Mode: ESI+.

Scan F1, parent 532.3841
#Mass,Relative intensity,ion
57.0699,10,C4H9+ from *C(C)(C)C
89.0597,27,
121.0648,10,C8H9O+
133.0861,18,
165.0911,7,C10H13O2+
177.1122,8,
233.1901,8,C16H25O+ from *CCOc1ccc(C(C)(C)CC(C)(C)C)cc1
277.2163,11,C18H29O2+ from *CCOCCOc1ccc(C(C)(C)CC(C)(C)C)cc1
321.2430,5,
403.2326,19,C20H35O8+ from *c1ccc(OCCOCCOCCOCCOCCOCCOCCO)cc1
515.3577,53,C28H51O8+
532.3842,100,C28H54NO8+ precursor
Best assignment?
Likely CC(C)(C)CC(C)(C)c1ccc(OCCOCCOCCOCCOCCOCCOCCO)cc1 (C28H50O8, [M+NH4]+). Likely class: Benzene and substituted derivatives.
Candidates for C28H50O8 [M+NH4]+, with the chance of each: 74% CC(C)(C)CC(C)(C)c1ccc(OCCOCCOCCOCCOCCOCCOCCO)cc1; 4% CCCCCC(C)(C)c1ccc(OCCOCCOCCOCCOCCOCCOCCO)cc1; 22% none of these

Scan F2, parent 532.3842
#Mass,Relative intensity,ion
57.0699,12,C4H9+ from *C(C)(C)C
89.0597,29,
121.0648,11,C8H9O+
133.0860,24,
233.1901,11,C16H25O+ from *CCOc1ccc(C(C)(C)CC(C)(C)C)cc1
277.2161,13,C18H29O2+ from *CCOCCOc1ccc(C(C)(C)CC(C)(C)C)cc1
403.2325,24,C20H35O8+ from *c1ccc(OCCOCCOCCOCCOCCOCCOCCO)cc1
515.3575,58,C28H51O8+
532.3840,100,C28H54NO8+ precursor
Best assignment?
Likely CC(C)(C)CC(C)(C)c1ccc(OCCOCCOCCOCCOCCOCCOCCO)cc1 (C28H50O8, [M+NH4]+). Likely class: Benzene and substituted derivatives.
Candidates for C28H50O8 [M+NH4]+, with the chance of each: 73% CC(C)(C)CC(C)(C)c1ccc(OCCOCCOCCOCCOCCOCCOCCO)cc1; 4% CCCCCC(C)(C)c1ccc(OCCOCCOCCOCCOCCOCCOCCO)cc1; 23% none of these

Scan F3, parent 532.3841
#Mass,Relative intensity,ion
488.3579,100,C26H50NO7+
489.3613,28,
490.3642,5,
532.3841,81,C28H54NO8+ precursor
What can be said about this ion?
Ion formula C28H54NO8+; adduct and structure open. Likely class: Benzene and substituted derivatives. This scan alone may not settle the call.

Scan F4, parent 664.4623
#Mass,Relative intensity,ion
89.0597,18,C4H9O2+
133.0860,14,C6H13O3+
495.4406,19,C31H59O4+
523.4716,29,C33H63O4+
647.4354,18,C34H63O11+
664.4664,100,C34H66NO11+ precursor
Which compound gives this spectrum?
Tentative composition C34H66NO11+. This spectrum alone may not be enough to confirm it.
Candidates for C34H62O11 [M+NH4]+, with the chance of each: 15% Oxtoxynol-10, CC(C)(C)CC(C)(C)c1ccc(OCCOCCOCCOCCOCCOCCOCCOCCOCCOCCO)cc1; 5% CCCCCCCCc1ccc(OCCOCCOCCOCCOCCOCCOCCOCCOCCOCCO)cc1; 80% none of these

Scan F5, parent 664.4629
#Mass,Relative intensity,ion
89.0597,21,C4H9O2+
133.0860,16,C6H13O3+
647.4362,21,C34H63O11+
664.4630,100,C34H66NO11+ precursor
Which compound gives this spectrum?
Tentative composition C34H66NO11+.

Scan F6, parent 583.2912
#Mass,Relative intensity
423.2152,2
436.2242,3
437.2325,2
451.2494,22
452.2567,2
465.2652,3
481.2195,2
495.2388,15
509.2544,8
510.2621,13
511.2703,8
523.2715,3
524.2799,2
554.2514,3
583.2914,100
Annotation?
Tentative formulas, best first: C34H39N4O5+ 0.14. Precursor loses C2H4O2 to 523.2715, C5H8O4 to 451.2494.

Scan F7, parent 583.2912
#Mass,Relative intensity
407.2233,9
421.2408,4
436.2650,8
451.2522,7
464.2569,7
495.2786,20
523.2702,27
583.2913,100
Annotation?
Tentative formulas, best first: C28H48NaO9S+ 0.56. Top candidate: [M+Na]+ of C28H48O9S. Assuming C28H48NaO9S+: fragments: 523.2702 C26H44NaO7S+, 495.2786 C27H43O6S+, 451.2522 C25H39O5S+, 407.2233 C21H36NaO4S+. Precursor loses C2H4O2 to 523.2702.

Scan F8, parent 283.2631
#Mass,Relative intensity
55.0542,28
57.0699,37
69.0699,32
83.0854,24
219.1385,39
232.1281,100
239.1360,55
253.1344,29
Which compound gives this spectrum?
Tentative composition C18H35O2+. Much of the strong signal is not assigned to this ion.

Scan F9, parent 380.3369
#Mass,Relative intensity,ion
89.0597,28,
133.0861,11,
195.1229,14,C8H19O5+
363.3106,100,C20H43O5+
What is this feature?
Likely 3,6,9,12-Tetraoxatetracosan-1-ol, CCCCCCCCCCCCOCCOCCOCCOCCO or a close isomer (C20H42O5, [M+NH4]+). Likely class: Organooxygen compounds.
Candidates for C20H42O5 [M+NH4]+, with the chance of each: 75% 3,6,9,12-Tetraoxatetracosan-1-ol, CCCCCCCCCCCCOCCOCCOCCOCCO; 3% 2-[2-[2-[2-(9-methylundecoxy)ethoxy]ethoxy]ethoxy]ethanol, CCC(C)CCCCCCCCOCCOCCOCCOCCO; 3% 2-[2-[2-[2-(10-methylundecoxy)ethoxy]ethoxy]ethoxy]ethanol, CC(C)CCCCCCCCCOCCOCCOCCOCCO; 19% none of these

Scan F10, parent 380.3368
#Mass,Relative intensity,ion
57.0699,10,C4H9+
89.0597,31,
133.0860,12,
195.1229,16,C8H19O5+
363.3107,100,C20H43O5+
Best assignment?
Likely 3,6,9,12-Tetraoxatetracosan-1-ol, CCCCCCCCCCCCOCCOCCOCCOCCO or a close isomer (C20H42O5, [M+NH4]+). Likely class: Organooxygen compounds.
Candidates for C20H42O5 [M+NH4]+, with the chance of each: 76% 3,6,9,12-Tetraoxatetracosan-1-ol, CCCCCCCCCCCCOCCOCCOCCOCCO; 3% 2-[2-[2-[2-(9-methylundecoxy)ethoxy]ethoxy]ethoxy]ethanol, CCC(C)CCCCCCCCOCCOCCOCCOCCO; 3% 2-[2-[2-[2-(10-methylundecoxy)ethoxy]ethoxy]ethoxy]ethanol, CC(C)CCCCCCCCCOCCOCCOCCOCCO; 18% none of these

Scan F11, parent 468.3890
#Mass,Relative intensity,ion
57.0699,18,C4H9+
71.0856,15,C5H11+
89.0597,59,
133.0861,31,
283.1755,16,C12H27O7+
451.3629,100,C24H51O7+
468.3893,59,C24H54NO7+ precursor
Best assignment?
[M+NH4]+ of C24H50O7; a weak lead is Hexaethylene glycol monododecyl ether, CCCCCCCCCCCCOCCOCCOCCOCCOCCOCCO or something close to it. Likely class: Organooxygen compounds.
Candidates for C24H50O7 [M+NH4]+, with the chance of each: 65% Hexaethylene glycol monododecyl ether, CCCCCCCCCCCCOCCOCCOCCOCCOCCOCCO; 35% none of these

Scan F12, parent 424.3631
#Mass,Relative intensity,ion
57.0700,11,C4H9+
71.0856,9,C5H11+
89.0597,36,
133.0861,18,
239.1491,12,C10H23O6+
407.3369,100,C22H47O6+
424.3634,23,C22H50NO6+ precursor
Best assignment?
Likely Laureth-5, CCCCCCCCCCCCOCCOCCOCCOCCOCCO or a close isomer (C22H46O6, [M+NH4]+). Likely class: Organooxygen compounds.
Candidates for C22H46O6 [M+NH4]+, with the chance of each: 75% Laureth-5, CCCCCCCCCCCCOCCOCCOCCOCCOCCO; 25% none of these

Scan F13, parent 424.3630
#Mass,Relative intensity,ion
57.0699,66,C4H9+
71.0856,37,C5H11+
89.0597,100,
133.0860,36,
407.3366,51,C22H47O6+
What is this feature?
Likely Laureth-5, CCCCCCCCCCCCOCCOCCOCCOCCOCCO or a close isomer (C22H46O6, [M+NH4]+). Likely class: Organooxygen compounds.
Candidates for C22H46O6 [M+NH4]+, with the chance of each: 75% Laureth-5, CCCCCCCCCCCCOCCOCCOCCOCCOCCO; 25% none of these

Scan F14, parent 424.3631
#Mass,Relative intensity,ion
57.0699,13,C4H9+
71.0856,11,C5H11+
89.0597,41,
133.0860,21,
239.1491,16,C10H23O6+
407.3368,100,C22H47O6+
424.3627,21,C22H50NO6+ precursor
Annotation?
Likely Laureth-5, CCCCCCCCCCCCOCCOCCOCCOCCOCCO or a close isomer (C22H46O6, [M+NH4]+). Likely class: Organooxygen compounds.
Candidates for C22H46O6 [M+NH4]+, with the chance of each: 75% Laureth-5, CCCCCCCCCCCCOCCOCCOCCOCCOCCO; 25% none of these

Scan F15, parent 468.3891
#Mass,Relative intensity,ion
57.0699,17,C4H9+
71.0855,14,C5H11+
85.1012,9,C6H13+
89.0597,55,
133.0859,28,
177.1122,11,
257.2470,8,C16H33O2+
283.1749,12,C12H27O7+
451.3627,100,C24H51O7+
468.3892,66,C24H54NO7+ precursor
Annotation?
[M+NH4]+ of C24H50O7; a weak lead is Hexaethylene glycol monododecyl ether, CCCCCCCCCCCCOCCOCCOCCOCCOCCOCCO or something close to it. Likely class: Organooxygen compounds.
Candidates for C24H50O7 [M+NH4]+, with the chance of each: 66% Hexaethylene glycol monododecyl ether, CCCCCCCCCCCCOCCOCCOCCOCCOCCOCCO; 34% none of these
